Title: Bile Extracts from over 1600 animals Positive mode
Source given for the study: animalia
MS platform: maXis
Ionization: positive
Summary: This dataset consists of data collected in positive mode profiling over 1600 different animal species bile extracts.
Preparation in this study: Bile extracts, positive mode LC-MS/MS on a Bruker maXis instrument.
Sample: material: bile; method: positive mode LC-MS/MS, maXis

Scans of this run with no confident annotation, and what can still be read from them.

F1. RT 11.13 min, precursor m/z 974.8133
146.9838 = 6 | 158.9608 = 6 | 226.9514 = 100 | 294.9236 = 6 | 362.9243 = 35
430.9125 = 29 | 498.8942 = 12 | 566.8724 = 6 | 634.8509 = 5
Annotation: Reads as salt cluster ion (C14H14O28Na15+). Confidence 0.65.

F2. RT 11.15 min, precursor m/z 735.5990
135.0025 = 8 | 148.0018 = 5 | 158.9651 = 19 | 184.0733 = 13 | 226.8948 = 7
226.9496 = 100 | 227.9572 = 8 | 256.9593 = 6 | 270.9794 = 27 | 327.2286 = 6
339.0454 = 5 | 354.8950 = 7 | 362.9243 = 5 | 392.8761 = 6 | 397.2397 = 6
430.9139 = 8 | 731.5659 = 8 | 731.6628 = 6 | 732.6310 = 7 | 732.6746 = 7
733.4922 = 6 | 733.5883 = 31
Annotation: Best ion formula, uncertain: C40H84N2O7P+.

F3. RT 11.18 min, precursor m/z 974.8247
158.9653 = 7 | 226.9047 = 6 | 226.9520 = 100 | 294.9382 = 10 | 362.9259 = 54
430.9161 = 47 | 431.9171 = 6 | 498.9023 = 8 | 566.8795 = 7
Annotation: Reads as salt cluster ion (C14H14O28Na15+). Confidence 0.65.

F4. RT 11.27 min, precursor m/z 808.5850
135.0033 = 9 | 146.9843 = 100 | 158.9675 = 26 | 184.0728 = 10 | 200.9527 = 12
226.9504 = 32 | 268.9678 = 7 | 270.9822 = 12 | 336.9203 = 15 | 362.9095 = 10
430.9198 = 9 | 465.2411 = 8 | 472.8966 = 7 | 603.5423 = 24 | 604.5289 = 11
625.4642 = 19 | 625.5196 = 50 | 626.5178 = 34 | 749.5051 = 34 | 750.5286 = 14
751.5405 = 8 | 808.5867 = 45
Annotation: Best ion formula, uncertain: C44H84NNaO8P+. Confidence 0.59.
Peak assignments: m/z 146.9843 C4H4O4P+ | m/z 465.2411 C23H39NaO6P+ | m/z 749.5051 C41H75NaO8P+ (loss of C3H9N) | m/z 808.5867 C44H84NNaO8P+ (precursor)

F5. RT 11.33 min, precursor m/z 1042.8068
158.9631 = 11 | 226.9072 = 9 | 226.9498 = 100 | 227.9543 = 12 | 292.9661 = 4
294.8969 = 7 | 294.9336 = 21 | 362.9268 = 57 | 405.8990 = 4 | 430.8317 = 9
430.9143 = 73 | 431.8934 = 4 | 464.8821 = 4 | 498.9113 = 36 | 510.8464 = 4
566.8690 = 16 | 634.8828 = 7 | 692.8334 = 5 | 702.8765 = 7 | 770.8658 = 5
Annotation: Reads as salt cluster ion (C15H11O26F6Na14+). Confidence 0.94.

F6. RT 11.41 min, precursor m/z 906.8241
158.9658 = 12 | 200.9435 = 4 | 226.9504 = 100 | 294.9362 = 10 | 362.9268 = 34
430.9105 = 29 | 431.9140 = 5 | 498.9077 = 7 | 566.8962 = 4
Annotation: Reads as salt cluster ion (C13H13O26Na14+). Confidence 0.90.

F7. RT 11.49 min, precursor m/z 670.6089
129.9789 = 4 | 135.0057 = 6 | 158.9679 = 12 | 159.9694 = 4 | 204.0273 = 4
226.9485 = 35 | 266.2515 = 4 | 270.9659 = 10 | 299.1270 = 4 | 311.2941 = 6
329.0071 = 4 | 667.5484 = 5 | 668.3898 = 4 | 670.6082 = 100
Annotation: Reads as inorganic or metal-containing ion. A better scan would help confirm this. Confidence 0.75.

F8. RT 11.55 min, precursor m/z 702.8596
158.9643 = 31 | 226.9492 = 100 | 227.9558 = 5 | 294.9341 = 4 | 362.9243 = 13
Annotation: Reads as salt cluster ion (C7H14O21P2Na9+). A better scan would help confirm this. Confidence 0.68.
